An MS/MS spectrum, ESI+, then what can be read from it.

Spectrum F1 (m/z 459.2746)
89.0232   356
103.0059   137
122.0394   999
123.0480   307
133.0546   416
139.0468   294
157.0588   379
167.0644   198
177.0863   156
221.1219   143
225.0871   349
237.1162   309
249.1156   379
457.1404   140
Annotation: Ion formula probably C27H39O6+. This ion alone may not settle the call. Some main peaks are unassigned, so the spectrum may be mixed. tR 2.4 min.

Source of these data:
MS platform: impact HD
Study design: and exo-metabolomes of different Pseudo-nitzschia multistriata diatom strains were profiled by LC-MS/MS. Cell pellets (endometabolome) and culture medium extracts (exometabolome) from many strains were analysed, together with medium blanks and QC runs.
Material: culture supernatant (exometabolome)
Extract: methanol; C18 solid phase extraction
Run type: medium control
Title: Pseudo-nitzschia multistriata
